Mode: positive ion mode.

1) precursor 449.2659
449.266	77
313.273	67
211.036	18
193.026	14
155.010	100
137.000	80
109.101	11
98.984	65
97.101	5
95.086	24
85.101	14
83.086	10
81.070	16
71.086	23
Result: Best ion formula, uncertain: C27H38NaO4+. This ion alone may not settle the call. Elutes at 6.8 min.
Annotated peaks: 71.086: C5H11+; 81.070: C6H9+; 83.086: C6H11+; 85.101: C6H13+; 95.086: C7H11+; 97.101: C7H13+; 109.101: C8H13+; 193.026: C11H6NaO2+; 211.036: C11H8NaO3+; 449.266: precursor

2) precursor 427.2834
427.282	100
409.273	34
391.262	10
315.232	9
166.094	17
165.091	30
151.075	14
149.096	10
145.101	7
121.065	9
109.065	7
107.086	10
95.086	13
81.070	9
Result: Best ion formula, uncertain: C27H39O4+. Elutes at 6.8 min.
Annotated peaks: 81.070: C6H9+; 95.086: C7H11+; 107.086: C8H11+; 109.065: C7H9O+; 121.065: C8H9O+; 145.101: C11H13+; 149.096: C10H13O+; 151.075: C9H11O2+; 165.091: C10H13O2+; 315.232: C21H31O2+; 391.262: C27H35O2+ (loss of 2 H2O); 409.273: C27H37O3+ (loss of H2O); 427.282: precursor

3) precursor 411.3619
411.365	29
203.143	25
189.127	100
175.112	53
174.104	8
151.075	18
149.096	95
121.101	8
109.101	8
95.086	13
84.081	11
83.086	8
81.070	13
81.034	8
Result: Fragments with one fitting formula: 151.075 C9H11O2+, 149.096 C10H13O+, 109.101 C8H13+, 95.086 C7H11+, 84.081 C5H10N+, 83.086 C6H11+, 81.070 C6H9+, 81.034 C5H5O+. Elutes at 6.8 min.

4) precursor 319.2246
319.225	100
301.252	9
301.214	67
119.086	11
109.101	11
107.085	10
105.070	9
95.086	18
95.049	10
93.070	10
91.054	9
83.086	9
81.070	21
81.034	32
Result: Best ion formula, uncertain: C18H32NaO3+. Elutes at 6.8 min.
Annotated peaks: 81.034: C5H5O+; 81.070: C6H9+; 83.086: C6H11+; 91.054: C7H7+; 93.070: C7H9+; 95.049: C6H7O+; 95.086: C7H11+; 105.070: C8H9+; 107.085: C8H11+; 109.101: C8H13+; 119.086: C9H11+; 301.214: C18H30NaO2+ (loss of H2O); 319.225: precursor

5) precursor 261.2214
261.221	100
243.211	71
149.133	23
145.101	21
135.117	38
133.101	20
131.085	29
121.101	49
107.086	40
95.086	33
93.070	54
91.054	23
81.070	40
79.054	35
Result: A weak lead: FA 18:3, C18H30O2, [M+H-H2O]+. Elutes at 6.8 min.
Annotated peaks: 79.054: C6H7+; 81.070: C6H9+; 91.054: C7H7+; 93.070: C7H9+; 95.086: C7H11+; 107.086: C8H11+; 131.085: C10H11+; 145.101: C11H13+; 149.133: C11H17+; 243.211: C18H27+ (loss of H2O); 261.221: precursor

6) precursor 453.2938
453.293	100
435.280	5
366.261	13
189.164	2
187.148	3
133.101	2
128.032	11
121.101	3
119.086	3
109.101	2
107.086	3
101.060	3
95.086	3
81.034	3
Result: Ion C22H42N2NaO6+, likely [M+Na]+ of C22H42N2O6; structure open. Likely class: Carboxylic acids and derivatives. A better scan would help confirm this. Elutes at 6.8 min.
Structure candidates for C22H42N2O6 [M+Na]+, most likely first: 30% N-3-hydroxy-13-methyl-hexadecanoyl glycyl-serine, CC(C)CCCCCCCCCCCC(O)CC(=O)NCC(=O)NC(CO)C(=O)O; 4% CCCCCCCCCCCCCCC(O)CC(=O)NCC(=O)NC(CO)C(=O)O (in silico); 66% other
Annotated peaks: 81.034: C5H5O+; 95.086: C7H11+; 101.060: C5H9O2+; 107.086: C8H11+; 109.101: C8H13+; 119.086: C9H11+; 128.032: C3H7NNaO3+; 187.148: C14H19+; 189.164: C14H21+; 366.261: C19H37NNaO4+ (loss of C3H5NO2); 453.293: precursor

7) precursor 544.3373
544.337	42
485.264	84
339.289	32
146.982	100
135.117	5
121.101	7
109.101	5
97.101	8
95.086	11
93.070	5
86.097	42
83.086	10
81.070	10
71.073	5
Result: Probably LPC 18:1, C26H52NO7P, as [M+Na]+. Elutes at 6.9 min.
Annotated peaks: 81.070: C6H9+; 83.086: C6H11+; 86.097: C5H12N+; 93.070: C7H9+; 95.086: C7H11+; 97.101: C7H13+; 109.101: C8H13+; 146.982: C2H5NaO4P+; 339.289: C21H39O3+; 485.264: C23H43NaO7P+ (loss of C3H9N); 544.337: precursor

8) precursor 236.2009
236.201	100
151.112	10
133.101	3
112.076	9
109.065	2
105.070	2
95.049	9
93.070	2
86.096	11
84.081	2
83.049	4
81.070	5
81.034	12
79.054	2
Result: Probably FA 10:2 amide of piperidine, C15H25NO, as [M+H]+. Elutes at 6.9 min.
Annotated peaks: 79.054: C6H7+; 81.034: C5H5O+; 81.070: C6H9+; 83.049: C5H7O+; 84.081: C5H10N+; 86.096: C5H12N+; 93.070: C7H9+; 95.049: C6H7O+; 105.070: C8H9+; 109.065: C7H9O+; 112.076: C6H10NO+; 151.112: C10H15O+ (loss of C5H11N); 236.201: precursor

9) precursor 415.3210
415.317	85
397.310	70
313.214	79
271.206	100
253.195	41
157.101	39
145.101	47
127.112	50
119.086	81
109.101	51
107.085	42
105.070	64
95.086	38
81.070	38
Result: Ion C27H43O3+, likely [M+H]+ of C27H42O3; structure open. Elutes at 6.9 min.
Structure candidates for C27H42O3 [M+H]+, most likely first: 14% Smilagenone, CC1CCC2(OC1)OC1CC3C4CCC5CC(=O)CCC5(C)C4CCC3(C)C1C2C; 6% CC1CCC2(OC1)OC1C(=O)C3C4CCC5CCCCC5(C)C4CCC3(C)C1C2C; 4% CC1CCC2(OC1)OC1CC3C4CC(O)C5CC=CCC5(C)C4CCC3(C)C1C2C; 4% CC1CCC2(OC1)OC1CC3C4CCC5CCCCC5(C)C4C(=O)CC3(C)C1C2C; 72% other
Annotated peaks: 81.070: C6H9+; 95.086: C7H11+; 105.070: C8H9+; 107.085: C8H11+; 109.101: C8H13+; 119.086: C9H11+; 127.112: C8H15O+; 145.101: C11H13+; 157.101: C12H13+; 253.195: C19H25+; 271.206: C19H27O+; 397.310: C27H41O2+ (loss of H2O); 415.317: precursor

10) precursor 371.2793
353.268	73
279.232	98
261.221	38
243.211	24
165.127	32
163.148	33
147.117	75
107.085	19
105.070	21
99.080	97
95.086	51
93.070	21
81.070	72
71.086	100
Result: Probably MG 18:2;O, C21H38O5, as [M+H]+. Elutes at 6.9 min.
Annotated peaks: 71.086: C5H11+; 81.070: C6H9+; 93.070: C7H9+; 95.086: C7H11+; 99.080: C6H11O+; 105.070: C8H9+; 107.085: C8H11+; 147.117: C11H15+; 163.148: C12H19+; 165.127: C11H17O+; 243.211: C18H27+; 261.221: C18H29O+; 279.232: C18H31O2+ (loss of C3H8O3); 353.268: C21H37O4+ (loss of H2O)

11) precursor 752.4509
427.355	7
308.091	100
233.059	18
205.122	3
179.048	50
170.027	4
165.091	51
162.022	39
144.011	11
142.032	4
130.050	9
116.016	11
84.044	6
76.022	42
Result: Ion C39H66N3O9S+, likely [M+H]+ of C39H65N3O9S; structure open. Elutes at 7.0 min.
Annotated peaks: 76.022: C2H6NS+; 84.044: C4H6NO+; 116.016: C4H6NOS+; 130.050: C5H8NO3+; 144.011: C5H6NO2S+; 162.022: C5H8NO3S+; 165.091: C10H13O2+

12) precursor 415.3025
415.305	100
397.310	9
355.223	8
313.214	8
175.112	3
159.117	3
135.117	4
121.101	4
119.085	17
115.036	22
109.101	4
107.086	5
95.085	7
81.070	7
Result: Fragments with one fitting formula: 159.117 C12H15+, 119.085 C9H11+, 109.101 C8H13+, 107.086 C8H11+, 95.085 C7H11+, 81.070 C6H9+. Elutes at 7.0 min.

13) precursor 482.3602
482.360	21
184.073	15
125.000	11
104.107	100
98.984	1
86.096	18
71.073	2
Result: Probably LPC O-16:0, C24H52NO6P, as [M+H]+. Elutes at 7.1 min.
Annotated peaks: 86.096: C5H12N+; 104.107: C5H14NO+; 125.000: C2H6O4P+; 184.073: C5H15NO4P+; 482.360: precursor

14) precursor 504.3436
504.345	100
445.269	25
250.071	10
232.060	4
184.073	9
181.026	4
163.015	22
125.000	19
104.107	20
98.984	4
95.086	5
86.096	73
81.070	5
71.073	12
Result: Probably LPC O-16:0, C24H52NO6P, as [M+Na]+. This ion alone may not settle the call. Elutes at 7.1 min.
Annotated peaks: 81.070: C6H9+; 86.096: C5H12N+; 95.086: C7H11+; 104.107: C5H14NO+; 445.269: C21H43NaO6P+ (loss of C3H9N); 504.345: precursor

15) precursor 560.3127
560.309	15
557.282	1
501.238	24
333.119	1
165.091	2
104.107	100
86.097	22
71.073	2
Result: Probably LPC 18:1, C26H52NO7P, as [M+K]+. Elutes at 7.1 min.
Annotated peaks: 86.097: C5H12N+; 104.107: C5H14NO+; 501.238: C23H43KO7P+ (loss of C3H9N); 560.309: precursor

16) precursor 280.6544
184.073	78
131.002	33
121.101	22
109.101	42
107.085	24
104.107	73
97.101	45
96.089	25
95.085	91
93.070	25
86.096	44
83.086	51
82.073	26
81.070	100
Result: Unknown. Elutes at 7.1 min.

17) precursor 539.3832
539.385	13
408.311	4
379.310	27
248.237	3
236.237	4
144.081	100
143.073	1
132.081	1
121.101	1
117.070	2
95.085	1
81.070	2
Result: Ion C33H51N2O4+, likely [M+H]+ of C33H50N2O4; structure open. Elutes at 7.1 min.
Annotated peaks: 144.081: C10H10N+; 236.237: C16H30N+; 379.310: C26H39N2+; 408.311: C24H42NO4+; 539.385: precursor

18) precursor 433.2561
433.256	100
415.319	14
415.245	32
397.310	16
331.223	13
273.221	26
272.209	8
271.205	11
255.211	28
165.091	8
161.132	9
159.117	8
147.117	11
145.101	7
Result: Best ion formula, uncertain: C23H38NaO6+. Elutes at 7.2 min.
Annotated peaks: 145.101: C11H13+; 147.117: C11H15+; 159.117: C12H15+; 161.132: C12H17+; 165.091: C10H13O2+; 255.211: C19H27+; 271.205: C19H27O+; 273.221: C19H29O+; 331.223: C19H32NaO3+; 415.245: C23H36NaO5+ (loss of H2O); 433.256: precursor

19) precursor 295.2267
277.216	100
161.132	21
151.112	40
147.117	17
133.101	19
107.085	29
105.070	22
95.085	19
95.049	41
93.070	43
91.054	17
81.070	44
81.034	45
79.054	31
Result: Ion C18H31O3+, likely [M+H]+ of C18H30O3; structure open. Likely class: Fatty Acyls. Elutes at 7.6 min.
Annotated peaks: 79.054: C6H7+; 81.034: C5H5O+; 81.070: C6H9+; 91.054: C7H7+; 93.070: C7H9+; 95.049: C6H7O+; 95.085: C7H11+; 105.070: C8H9+; 107.085: C8H11+; 147.117: C11H15+; 151.112: C10H15O+; 161.132: C12H17+; 277.216: C18H29O2+ (loss of H2O)

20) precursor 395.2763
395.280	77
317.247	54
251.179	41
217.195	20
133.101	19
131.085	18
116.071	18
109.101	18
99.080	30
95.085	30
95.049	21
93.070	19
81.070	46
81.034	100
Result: Fragments with one fitting formula: 131.085 C10H11+, 116.071 C5H10NO2+, 109.101 C8H13+, 99.080 C6H11O+, 95.085 C7H11+, 95.049 C6H7O+, 93.070 C7H9+, 81.070 C6H9+, 81.034 C5H5O+. Elutes at 7.6 min.

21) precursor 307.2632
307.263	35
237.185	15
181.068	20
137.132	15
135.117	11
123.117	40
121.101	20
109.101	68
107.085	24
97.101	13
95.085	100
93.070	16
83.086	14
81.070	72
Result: Ion C20H35O2+, likely [M+H]+ of C20H34O2; structure open. Elutes at 7.7 min.
Annotated peaks: 81.070: C6H9+; 83.086: C6H11+; 93.070: C7H9+; 95.085: C7H11+; 97.101: C7H13+; 107.085: C8H11+; 109.101: C8H13+; 137.132: C10H17+; 237.185: C15H25O2+ (loss of C5H10); 307.263: precursor

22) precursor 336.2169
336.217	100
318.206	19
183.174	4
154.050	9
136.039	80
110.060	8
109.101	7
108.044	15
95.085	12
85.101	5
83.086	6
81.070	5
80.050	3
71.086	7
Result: [M+H]+ of C19H29NO4; a weak lead is 5-(dodecanoylamino)-2-hydroxybenzoic acid, CCCCCCCCCCCC(=O)Nc1ccc(O)c(C(=O)O)c1 or something close to it. Elutes at 7.7 min.
Structure candidates for C19H29NO4 [M+H]+, most likely first: 38% 5-(dodecanoylamino)-2-hydroxybenzoic acid, CCCCCCCCCCCC(=O)Nc1ccc(O)c(C(=O)O)c1; 62% other
Annotated peaks: 71.086: C5H11+; 81.070: C6H9+; 83.086: C6H11+; 85.101: C6H13+; 95.085: C7H11+; 108.044: C6H6NO+; 109.101: C8H13+; 110.060: C6H8NO+; 136.039: C7H6NO2+; 154.050: C7H8NO3+; 183.174: C12H23O+; 318.206: C19H28NO3+ (loss of H2O); 336.217: precursor

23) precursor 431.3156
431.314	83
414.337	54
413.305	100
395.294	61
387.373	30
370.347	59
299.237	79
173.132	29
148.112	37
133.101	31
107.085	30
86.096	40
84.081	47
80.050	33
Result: Mass differences fit H2O to 413.305, 2 H2O to 395.294. Fragments with one fitting formula: 173.132 C13H17+, 148.112 C10H14N+, 107.085 C8H11+, 86.096 C5H12N+, 84.081 C5H10N+, 80.050 C5H6N+. Often a marker: 86.096 (leucine or isoleucine immonium), 84.081 (lysine or pipecolate immonium); isomers are possible. Elutes at 7.8 min.

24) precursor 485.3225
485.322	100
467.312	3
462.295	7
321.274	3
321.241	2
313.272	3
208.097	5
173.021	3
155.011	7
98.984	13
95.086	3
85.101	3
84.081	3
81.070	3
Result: Mass differences fit H2O to 467.312. Fragments with one fitting formula: 95.086 C7H11+, 85.101 C6H13+, 84.081 C5H10N+, 81.070 C6H9+. Often a marker: 84.081 (lysine or pipecolate immonium); isomers are possible. Elutes at 7.8 min.

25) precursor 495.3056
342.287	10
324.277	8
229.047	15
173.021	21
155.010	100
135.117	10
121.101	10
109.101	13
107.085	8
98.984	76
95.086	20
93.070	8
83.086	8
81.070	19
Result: Ion C24H48O8P+, likely [M+H]+ of C24H47O8P; structure open. Elutes at 7.9 min.
Annotated peaks: 81.070: C6H9+; 83.086: C6H11+; 93.070: C7H9+; 95.086: C7H11+; 98.984: H4O4P+; 107.085: C8H11+; 109.101: C8H13+; 155.010: C3H8O5P+; 173.021: C3H10O6P+; 229.047: C6H14O7P+

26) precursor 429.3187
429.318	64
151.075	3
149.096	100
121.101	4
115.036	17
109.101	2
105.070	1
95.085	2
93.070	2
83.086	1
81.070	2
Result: Ion C22H46NaO6+, likely [M+Na]+ of C22H46O6; structure open. Elutes at 8.0 min.
Annotated peaks: 115.036: C3H8NaO3+; 149.096: C10H13O+; 429.318: precursor

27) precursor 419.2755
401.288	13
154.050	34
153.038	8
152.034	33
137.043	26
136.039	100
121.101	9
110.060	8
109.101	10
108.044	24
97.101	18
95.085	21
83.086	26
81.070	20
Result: Fragments with one fitting formula: 154.050 C7H8NO3+, 110.060 C6H8NO+, 109.101 C8H13+, 108.044 C6H6NO+, 97.101 C7H13+, 95.085 C7H11+, 83.086 C6H11+, 81.070 C6H9+. Elutes at 8.3 min.

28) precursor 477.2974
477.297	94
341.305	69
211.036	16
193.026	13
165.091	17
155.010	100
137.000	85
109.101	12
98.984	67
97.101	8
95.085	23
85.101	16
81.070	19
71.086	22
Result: Probably LPG 18:0, C24H49O9P, as [M+H-2H2O]+. Elutes at 8.3 min.
Annotated peaks: 71.086: C5H11+; 81.070: C6H9+; 85.101: C6H13+; 95.085: C7H11+; 97.101: C7H13+; 98.984: H4O4P+; 109.101: C8H13+; 137.000: C3H6O4P+; 155.010: C3H8O5P+; 165.091: C10H13O2+; 193.026: C6H10O5P+; 211.036: C6H12O6P+; 341.305: C21H41O3+; 477.297: precursor

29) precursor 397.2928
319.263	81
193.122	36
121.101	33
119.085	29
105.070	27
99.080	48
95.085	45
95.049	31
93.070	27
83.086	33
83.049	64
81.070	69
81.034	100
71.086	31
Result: Best ion formula, uncertain: C23H41O5+. Elutes at 8.3 min.
Annotated peaks: 71.086: C5H11+; 81.034: C5H5O+; 81.070: C6H9+; 83.049: C5H7O+; 83.086: C6H11+; 93.070: C7H9+; 95.049: C6H7O+; 95.085: C7H11+; 99.080: C6H11O+; 105.070: C8H9+; 119.085: C9H11+; 193.122: C12H17O2+; 319.263: C21H35O2+ (loss of C2H6O3)

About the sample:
Organisms in the study include: Homo sapiens, Solanum lycopersicum
Acquired on: Q Exactive
Sample metadata: extract: 70/30 methanol/water, SPE; material: human fecal extract; group: mixture percent fecal 1_fecal 2_tomato_serum: 100_0_0_0; method: C18 chromatography, positive mode, Q Exactive
Study: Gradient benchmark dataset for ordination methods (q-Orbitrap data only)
